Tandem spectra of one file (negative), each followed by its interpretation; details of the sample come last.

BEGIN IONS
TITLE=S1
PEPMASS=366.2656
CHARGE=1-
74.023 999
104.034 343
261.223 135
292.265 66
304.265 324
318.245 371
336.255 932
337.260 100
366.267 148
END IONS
Mass differences fit CH2O to 336.255. Peaks explained: 336.255 C20H34NO3-, 261.223 C18H29O-, 104.034 C3H6NO3-, 74.023 C2H4NO2-. Tentatively the lipid FA 18:2 amide of serine (C21H37NO4, [M-H]-). Confidence 0.60. It comes off at 789 s. CE 30.

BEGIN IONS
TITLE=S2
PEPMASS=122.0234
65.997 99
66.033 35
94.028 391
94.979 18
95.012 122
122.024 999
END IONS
Mass differences fit HCN to 95.012, CO to 94.028. Fragments: 95.012 C5H3O2-, 94.028 C5H4NO-. C6H4NO2-; most likely C6H5NO2 as [M-H]-. No structure assigned. Confidence 0.89. The spectrum may be mixed. It comes off at 787 s. CE 30.

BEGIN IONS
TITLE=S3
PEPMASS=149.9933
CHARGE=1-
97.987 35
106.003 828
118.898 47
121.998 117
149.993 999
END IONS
Mass differences fit CO to 121.998, CO2 to 106.003. C5N3O3-; most likely C5HN3O3 as [M-H]-. No structure assigned. Confidence 0.86. It comes off at 789 s. CE 30.
Possible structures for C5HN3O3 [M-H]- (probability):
[1,3]oxazolo[5,4-d]pyrimidine-2,5-dione, O=C1N=CC2=NC(=O)OC2=N1 0.06
[1,2]oxazolo[3,4-d]pyridazine-3,7-dione, O=C1N=NC=C2C(=O)ON=C12 0.05
not listed 0.89

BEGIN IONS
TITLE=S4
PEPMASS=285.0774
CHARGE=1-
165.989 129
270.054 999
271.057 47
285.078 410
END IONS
Likely iron adduct ion: FeC13H20NONa-. Confidence 0.64. It comes off at 788 s. CE 30.

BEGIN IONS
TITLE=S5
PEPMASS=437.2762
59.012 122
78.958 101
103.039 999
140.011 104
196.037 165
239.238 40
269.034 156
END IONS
Small ions: 103.039 C4H7O3-, 59.012 C2H3O2-. Candidate ion formulas, none certain: C20H42N2O6P- (84% of fragment height). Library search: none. The spectrum may be mixed. It comes off at 789 s. CE 30.

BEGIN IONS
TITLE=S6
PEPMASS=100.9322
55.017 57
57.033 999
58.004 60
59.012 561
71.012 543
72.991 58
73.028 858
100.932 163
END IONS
Formula: undetermined. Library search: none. The spectrum may be mixed. It comes off at 791 s. CE 30.

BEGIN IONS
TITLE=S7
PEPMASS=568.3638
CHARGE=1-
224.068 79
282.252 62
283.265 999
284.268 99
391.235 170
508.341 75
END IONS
The ion is C27H55NO9P-. It comes off at 788 s. CE 30.

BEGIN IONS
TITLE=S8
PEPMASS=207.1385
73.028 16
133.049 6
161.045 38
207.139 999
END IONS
The ion is C13H19O2-. A better scan would help confirm this. It comes off at 789 s. CE 30.

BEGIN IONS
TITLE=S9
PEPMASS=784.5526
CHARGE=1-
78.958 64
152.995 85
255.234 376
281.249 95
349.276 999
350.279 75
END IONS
Tentatively the lipid PE 38:3;O (C43H80NO9P, [M-H]-). Confidence 0.54. It comes off at 790 s. CE 30.

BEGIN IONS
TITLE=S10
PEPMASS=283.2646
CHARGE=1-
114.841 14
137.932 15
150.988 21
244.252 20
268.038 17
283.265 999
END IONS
Ion formula probably C18H35O2-. May be an in-source fragment. It comes off at 790 s. CE 30.

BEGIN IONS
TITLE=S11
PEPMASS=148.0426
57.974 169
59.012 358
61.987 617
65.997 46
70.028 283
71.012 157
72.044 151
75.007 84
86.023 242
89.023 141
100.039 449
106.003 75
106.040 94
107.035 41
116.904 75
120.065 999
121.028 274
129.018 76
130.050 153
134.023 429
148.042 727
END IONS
Mass differences fit CH4S to 100.039. Small ions: 86.023 C3H4NO2-, 72.044 C3H6NO-, 71.012 C3H3O2-, 70.028 C3H4NO-, 59.012 C2H3O2-. Formula: undetermined. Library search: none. It comes off at 791 s. CE 30.

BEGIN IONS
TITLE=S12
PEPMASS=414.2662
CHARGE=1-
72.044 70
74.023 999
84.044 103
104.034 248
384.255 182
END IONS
Mass differences fit CH2O to 384.255. Likely the lipid FA 22:6 amide of serine (C25H37NO4, [M-H]-). Confidence 0.85. It comes off at 791 s. CE 30.

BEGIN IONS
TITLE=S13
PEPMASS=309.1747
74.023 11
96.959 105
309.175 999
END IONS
Likely C12-ae1s (tentative), CCCCCCCCCCCCOCCOS(=O)(=O)O or a close isomer (C14H30O5S, [M-H]-). A better scan would help confirm this. Confidence 0.76. It comes off at 790 s. CE 30.
Possible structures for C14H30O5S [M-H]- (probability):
C12-ae1s (tentative), CCCCCCCCCCCCOCCOS(=O)(=O)O 0.76
not listed 0.24

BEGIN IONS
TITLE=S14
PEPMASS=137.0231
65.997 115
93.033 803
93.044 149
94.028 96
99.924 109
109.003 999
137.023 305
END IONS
Mass differences fit CO2 to 93.033. C7H5O3-; most likely C7H6O3 as [M-H]-. No structure assigned. The spectrum may be mixed. It comes off at 790 s. CE 30.

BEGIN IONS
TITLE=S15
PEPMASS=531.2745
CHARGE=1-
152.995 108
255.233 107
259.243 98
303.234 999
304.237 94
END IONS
The ion is C26H44O9P-. It comes off at 787 s. CE 30.

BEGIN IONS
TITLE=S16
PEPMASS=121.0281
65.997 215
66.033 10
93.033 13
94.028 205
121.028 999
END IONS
Ion formula probably C7H5O2-. It comes off at 789 s. CE 30.

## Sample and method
Sample origin: Mus musculus
Acquired on: Thermo Q Exactive Orbitrap
Study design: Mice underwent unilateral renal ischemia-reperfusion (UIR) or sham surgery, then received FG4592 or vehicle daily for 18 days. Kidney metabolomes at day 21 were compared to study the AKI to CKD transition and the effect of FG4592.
Sample metadata: time: day 21 after surgery; strain: C57BL/6; treatment: sham surgery; method: negative mode; material: kidney
Title: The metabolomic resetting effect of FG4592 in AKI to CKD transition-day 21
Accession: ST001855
